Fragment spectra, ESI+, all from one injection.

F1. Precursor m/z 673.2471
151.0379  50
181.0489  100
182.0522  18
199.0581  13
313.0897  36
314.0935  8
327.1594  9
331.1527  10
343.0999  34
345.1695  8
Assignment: Ion C34H41O14+, likely [M+H]+ of C34H40O14; structure open. (p = 0.89). Eluted at 207 s.
Peak assignments: 343.0999: C15H19O9+; 331.1527: C19H23O5+; 313.0897: C14H17O8+; 199.0581: C9H11O5+; 181.0489: C9H9O4+; 151.0379: C8H7O3+

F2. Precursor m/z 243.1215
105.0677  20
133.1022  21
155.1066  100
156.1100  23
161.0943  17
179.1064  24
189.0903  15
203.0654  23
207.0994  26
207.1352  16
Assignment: Ion formula probably C12H19O5+. (p = 0.82). Eluted at 208 s.
Peak assignments: 207.0994: C12H15O3+ (2 H2O lost); 189.0903: C12H13O2+ (3 H2O lost); 179.1064: C11H15O2+ (CH2O2 + H2O lost); 161.0943: C11H13O+ (CH6O4 lost); 155.1066: C9H15O2+ (C3H4O3 lost); 133.1022: C10H13+; 105.0677: C8H9+

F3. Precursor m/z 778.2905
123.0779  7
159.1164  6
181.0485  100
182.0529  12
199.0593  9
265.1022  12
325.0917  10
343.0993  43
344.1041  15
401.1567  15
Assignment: Ion formula probably C37H48NO17+. (p = 0.67). Eluted at 212 s.
Peak assignments: 401.1567: C22H25O7+; 343.0993: C15H19O9+; 325.0917: C15H17O8+; 265.1022: C21H13+; 199.0593: C9H11O5+; 181.0485: C9H9O4+; 159.1164: C12H15+; 123.0779: C8H11O+

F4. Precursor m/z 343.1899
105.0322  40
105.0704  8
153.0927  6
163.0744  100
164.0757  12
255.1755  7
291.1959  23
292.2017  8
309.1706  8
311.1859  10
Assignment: Ion formula probably C21H27O4+. (p = 0.69). Eluted at 214 s.
Peak assignments: 255.1755: C18H23O+ (C3H4O3 lost); 163.0744: C10H11O2+; 105.0704: C8H9+; 105.0322: C7H5O+

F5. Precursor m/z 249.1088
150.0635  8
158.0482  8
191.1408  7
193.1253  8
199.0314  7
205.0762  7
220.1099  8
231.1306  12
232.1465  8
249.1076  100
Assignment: Composition C12H18NaO4+; not identified further. Another ion of the same compound would help confirm this. Eluted at 217 s.

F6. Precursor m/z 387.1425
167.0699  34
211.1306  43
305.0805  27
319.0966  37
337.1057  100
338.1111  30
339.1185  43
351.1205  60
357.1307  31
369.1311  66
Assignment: Ion formula probably C21H23O7+. (p = 0.56). Eluted at 218 s.
Peak assignments: 369.1311: C21H21O6+ (H2O lost); 357.1307: C20H21O6+ (CH2O lost); 351.1205: C21H19O5+ (2 H2O lost); 339.1185: C20H19O5+ (CH4O2 lost); 337.1057: C20H17O5+ (CH6O2 lost); 319.0966: C20H15O4+ (CH8O3 lost); 305.0805: C19H13O4+ (C2H10O3 lost); 167.0699: C9H11O3+
Ranked candidates for C21H22O7 [M+H]+: COc1cc(C2Oc3c(OC)cc(C=CC=O)cc3C2CO)cc(OC)c1O, p=0.28; other, p=0.72

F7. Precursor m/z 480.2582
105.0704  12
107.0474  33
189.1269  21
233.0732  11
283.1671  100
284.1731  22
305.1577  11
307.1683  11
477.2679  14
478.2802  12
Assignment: [M+NH4]+ of C25H34O8; a weak lead is OCC1OC(OC(CCCCc2ccc(O)cc2)CCc2ccc(O)cc2)C(O)C(O)C1O or something close to it. (p = 0.58). Eluted at 219 s.
Peak assignments: 305.1577: C14H25O7+; 283.1671: C19H23O2+; 189.1269: C13H17O+; 107.0474: C7H7O+; 105.0704: C8H9+
Ranked candidates for C25H34O8 [M+NH4]+: OCC1OC(OC(CCCCc2ccc(O)cc2)CCc2ccc(O)cc2)C(O)C(O)C1O, p=0.25; OCC1OC(Oc2ccc(CCCCC(O)CCc3ccc(O)cc3)cc2)C(O)C(O)C1O, p=0.04; other, p=0.71

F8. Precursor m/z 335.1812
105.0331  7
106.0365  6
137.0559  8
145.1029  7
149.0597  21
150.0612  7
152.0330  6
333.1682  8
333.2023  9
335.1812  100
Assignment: Ion formula probably C17H28NaO5+. Another ion of the same compound would help confirm this. Eluted at 224 s.

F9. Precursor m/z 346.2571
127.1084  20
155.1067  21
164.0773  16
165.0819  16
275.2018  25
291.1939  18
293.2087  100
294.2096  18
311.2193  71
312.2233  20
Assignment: Ion formula probably C18H36NO5+. A better scan would help confirm this. (p = 0.69). Eluted at 230 s.
Peak assignments: 311.2193: C18H31O4+ (H2O + NH3 lost); 293.2087: C18H29O3+ (2 H2O + NH3 lost); 275.2018: C18H27O2+ (H9NO3 lost); 155.1067: C9H15O2+

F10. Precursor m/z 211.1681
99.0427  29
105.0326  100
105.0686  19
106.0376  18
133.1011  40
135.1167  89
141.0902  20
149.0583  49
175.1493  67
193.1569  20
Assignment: Ion formula probably C13H23O2+. Eluted at 231 s.

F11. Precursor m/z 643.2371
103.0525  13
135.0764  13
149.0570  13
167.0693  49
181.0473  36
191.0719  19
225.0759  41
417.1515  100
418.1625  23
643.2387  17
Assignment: Ion formula probably C33H39O13+. (p = 0.60). Eluted at 237 s.
Peak assignments: 643.2387: C33H39O13+ (precursor); 417.1515: C22H25O8+; 225.0759: C11H13O5+; 181.0473: C9H9O4+; 167.0693: C9H11O3+; 149.0570: C9H9O2+; 103.0525: C8H7+

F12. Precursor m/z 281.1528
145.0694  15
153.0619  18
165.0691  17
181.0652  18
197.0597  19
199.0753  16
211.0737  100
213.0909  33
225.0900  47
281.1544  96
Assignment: Ion formula probably C19H21O2+. (p = 0.87). Eluted at 267 s.
Peak assignments: 225.0900: C15H13O2+ (C4H8 lost); 213.0909: C14H13O2+ (C5H8 lost); 211.0737: C14H11O2+ (C5H10 lost); 199.0753: C13H11O2+ (C6H10 lost); 197.0597: C13H9O2+ (C6H12 lost); 181.0652: C13H9O+; 165.0691: C13H9+
Ranked candidates for C19H20O2 [M+H]+: 4-O-Methylhonokiol, C=CCc1ccc(O)c(-c2ccc(OC)c(CC=C)c2)c1, p=0.24; 2-(4-methoxy-3-prop-2-enylphenyl)-6-prop-2-enylphenol, C=CCc1cc(-c2cccc(CC=C)c2O)ccc1OC, p=0.05; 4-(4-methoxy-3-prop-2-enylphenyl)-2-prop-2-enylphenol, C=CCc1cc(-c2ccc(OC)c(CC=C)c2)ccc1O, p=0.05; other, p=0.66

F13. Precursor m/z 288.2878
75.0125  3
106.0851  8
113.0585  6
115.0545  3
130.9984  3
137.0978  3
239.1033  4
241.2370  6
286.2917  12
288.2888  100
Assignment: Ion formula probably C17H38NO2+. A better scan would help confirm this. Eluted at 273 s.

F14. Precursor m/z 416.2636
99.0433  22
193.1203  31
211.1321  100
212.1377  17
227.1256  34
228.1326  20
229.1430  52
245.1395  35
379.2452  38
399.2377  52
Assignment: Ion formula probably C21H38NO7+. Another ion of the same compound would help confirm this. (p = 0.57). Eluted at 273 s.
Peak assignments: 399.2377: C21H35O7+ (NH3 lost); 245.1395: C12H21O5+; 229.1430: C12H21O4+; 227.1256: C12H19O4+; 211.1321: C12H19O3+; 193.1203: C12H17O2+; 99.0433: C5H7O2+

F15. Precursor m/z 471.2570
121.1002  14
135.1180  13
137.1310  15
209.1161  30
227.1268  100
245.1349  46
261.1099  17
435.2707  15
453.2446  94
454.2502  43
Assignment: Ion formula probably C24H39O9+. (p = 0.61). Eluted at 282 s.
Peak assignments: 453.2446: C24H37O8+ (H2O lost); 245.1349: C12H21O5+; 227.1268: C12H19O4+; 209.1161: C12H17O3+; 137.1310: C10H17+; 135.1180: C10H15+; 121.1002: C9H13+

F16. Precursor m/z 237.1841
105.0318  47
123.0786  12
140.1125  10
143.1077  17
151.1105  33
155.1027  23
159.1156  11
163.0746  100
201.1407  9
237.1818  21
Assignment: Ion formula probably C15H25O2+. Eluted at 284 s.

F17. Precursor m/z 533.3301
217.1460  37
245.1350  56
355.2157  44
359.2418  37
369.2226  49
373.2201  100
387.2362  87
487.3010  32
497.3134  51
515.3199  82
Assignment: Ion C27H49O10+, likely [M+H]+ of C27H48O10; structure open. A better scan would help confirm this. (p = 0.72). Eluted at 288 s.
Peak assignments: 515.3199: C27H47O9+ (H2O lost); 497.3134: C27H45O8+ (2 H2O lost); 387.2362: C20H35O7+; 373.2201: C19H33O7+; 369.2226: C20H33O6+; 359.2418: C19H35O6+; 245.1350: C12H21O5+

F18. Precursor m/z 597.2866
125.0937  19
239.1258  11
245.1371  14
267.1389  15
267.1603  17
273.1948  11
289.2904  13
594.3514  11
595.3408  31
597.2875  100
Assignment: Composition C28H46NaO12+; not identified further. Likely class: Glycerolipids. Another ion of the same compound would help confirm this. (p = 0.92). Eluted at 290 s.
Peak assignments: 597.2875: C28H46NaO12+ (precursor); 289.2904: C21H37+; 267.1603: C15H23O4+; 267.1389: C18H19O2+

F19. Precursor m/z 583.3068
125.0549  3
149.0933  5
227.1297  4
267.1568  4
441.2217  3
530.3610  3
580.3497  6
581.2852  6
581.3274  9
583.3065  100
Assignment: Composition C28H48NaO11+; not identified further. Another ion of the same compound would help confirm this. Eluted at 294 s.

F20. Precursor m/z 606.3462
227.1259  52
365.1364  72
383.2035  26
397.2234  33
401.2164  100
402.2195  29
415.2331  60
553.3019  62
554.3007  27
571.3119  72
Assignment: Ion formula probably C29H52NO12+. Eluted at 301 s.
Peak assignments: 571.3119: C29H47O11+ (H2O + NH3 lost); 553.3019: C29H45O10+ (2 H2O + NH3 lost); 415.2331: C21H35O8+; 401.2164: C20H33O8+; 397.2234: C21H33O7+; 383.2035: C20H31O7+; 227.1259: C12H19O4+

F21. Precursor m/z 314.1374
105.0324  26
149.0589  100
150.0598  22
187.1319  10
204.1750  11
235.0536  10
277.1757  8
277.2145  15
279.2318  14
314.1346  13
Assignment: Ion formula probably C18H20NO4+. A better scan would help confirm this. (p = 0.87). Eluted at 301 s.
Peak assignments: 314.1346: C18H20NO4+ (precursor); 149.0589: C9H9O2+; 105.0324: C7H5O+

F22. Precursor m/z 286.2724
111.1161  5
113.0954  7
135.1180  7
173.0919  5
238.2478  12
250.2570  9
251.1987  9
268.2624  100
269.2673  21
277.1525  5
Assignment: Ion C17H36NO2+, likely [M+H]+ of C17H35NO2; structure open. (p = 0.82). Eluted at 303 s.
Peak assignments: 268.2624: C17H34NO+ (H2O lost); 113.0954: C7H13O+; 111.1161: C8H15+

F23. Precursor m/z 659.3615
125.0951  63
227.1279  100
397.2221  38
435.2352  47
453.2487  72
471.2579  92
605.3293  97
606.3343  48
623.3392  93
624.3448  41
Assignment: Ion formula probably C33H55O13+. (p = 0.72). Eluted at 303 s.
Peak assignments: 623.3392: C33H51O11+ (2 H2O lost); 605.3293: C33H49O10+ (3 H2O lost); 471.2579: C24H39O9+; 453.2487: C24H37O8+; 435.2352: C24H35O7+; 397.2221: C21H33O7+; 227.1279: C12H19O4+; 125.0951: C8H13O+

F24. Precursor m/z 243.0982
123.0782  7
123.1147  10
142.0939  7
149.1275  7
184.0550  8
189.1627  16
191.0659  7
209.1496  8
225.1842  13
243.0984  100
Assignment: Ion formula probably C13H16NaO3+. Another ion of the same compound would help confirm this. Eluted at 316 s.

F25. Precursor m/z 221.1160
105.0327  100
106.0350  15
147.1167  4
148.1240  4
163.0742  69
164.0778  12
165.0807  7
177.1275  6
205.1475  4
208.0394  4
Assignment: Ion C13H17O3+, likely [M+H]+ of C13H16O3; structure open. (p = 0.75). Eluted at 317 s.
Peak assignments: 177.1275: C12H17O+ (CO2 lost); 163.0742: C10H11O2+ (C3H6O lost); 147.1167: C11H15+ (C2H2O3 lost); 105.0327: C7H5O+

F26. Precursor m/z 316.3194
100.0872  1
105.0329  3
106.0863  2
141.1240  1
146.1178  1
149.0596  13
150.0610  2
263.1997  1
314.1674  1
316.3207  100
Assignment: Composition C19H42NO2+; not identified further. Eluted at 318 s.

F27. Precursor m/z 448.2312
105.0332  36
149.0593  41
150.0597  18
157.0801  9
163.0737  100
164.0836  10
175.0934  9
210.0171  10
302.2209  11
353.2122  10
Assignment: Ion C24H34NO7+, likely [M+NH4]+ of C24H30O7; structure open. A better scan would help confirm this. (p = 0.71). Eluted at 360 s.
Peak assignments: 353.2122: C23H29O3+ (CH5NO4 lost); 175.0934: C8H15O4+; 163.0737: C10H11O2+; 149.0593: C9H9O2+; 105.0332: C7H5O+

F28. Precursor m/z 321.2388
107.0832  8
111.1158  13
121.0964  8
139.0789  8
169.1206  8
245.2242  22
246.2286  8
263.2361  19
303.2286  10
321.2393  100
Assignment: Ion formula probably C20H33O3+. A better scan would help confirm this. Eluted at 373 s.

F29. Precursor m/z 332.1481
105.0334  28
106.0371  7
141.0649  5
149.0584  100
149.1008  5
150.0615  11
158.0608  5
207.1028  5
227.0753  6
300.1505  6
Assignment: [M+NH4]+ of C18H18O5; a weak lead is Diethylene glycol dibenzoate, O=C(OCCOCCOC(=O)c1ccccc1)c1ccccc1 or something close to it. (p = 0.53). Eluted at 374 s.
Peak assignments: 158.0608: C10H8NO+; 149.0584: C9H9O2+; 105.0334: C7H5O+
Ranked candidates for C18H18O5 [M+NH4]+: Diethylene glycol dibenzoate, O=C(OCCOCCOC(=O)c1ccccc1)c1ccccc1, p=0.27; other, p=0.73

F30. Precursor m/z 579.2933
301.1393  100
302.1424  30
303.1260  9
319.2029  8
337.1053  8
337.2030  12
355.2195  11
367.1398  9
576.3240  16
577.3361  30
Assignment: Ion formula probably C32H44NaO8+. A better scan would help confirm this. (p = 0.86). Eluted at 375 s.
Peak assignments: 367.1398: C18H23O8+; 355.2195: C21H32NaO3+; 337.2030: C19H29O5+

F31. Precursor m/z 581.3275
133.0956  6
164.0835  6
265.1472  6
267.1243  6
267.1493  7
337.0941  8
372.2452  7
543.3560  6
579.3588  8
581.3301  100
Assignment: Ion formula probably C29H50NaO10+. Another ion of the same compound would help confirm this. (p = 0.87). Eluted at 379 s.
Peak assignments: 581.3301: C29H50NaO10+ (precursor); 267.1243: C14H19O5+

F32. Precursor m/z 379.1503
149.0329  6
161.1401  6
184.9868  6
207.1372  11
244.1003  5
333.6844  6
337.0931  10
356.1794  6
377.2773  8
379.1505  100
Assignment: Composition C21H24NaO5+; not identified further. Another ion of the same compound would help confirm this. Eluted at 381 s.

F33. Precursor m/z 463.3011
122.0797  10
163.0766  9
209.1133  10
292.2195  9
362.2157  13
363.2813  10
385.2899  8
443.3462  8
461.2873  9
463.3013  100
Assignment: Composition C25H44NaO6+; not identified further. Another ion of the same compound would help confirm this. Eluted at 386 s.

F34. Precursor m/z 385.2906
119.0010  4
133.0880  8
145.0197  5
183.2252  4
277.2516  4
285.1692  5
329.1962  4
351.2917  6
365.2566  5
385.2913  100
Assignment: Ion formula probably C20H42NaO5+. Another ion of the same compound would help confirm this. Eluted at 401 s.

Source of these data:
Organism: Homo sapiens
Instrument: maXis
Sample: material: skin swab
Title: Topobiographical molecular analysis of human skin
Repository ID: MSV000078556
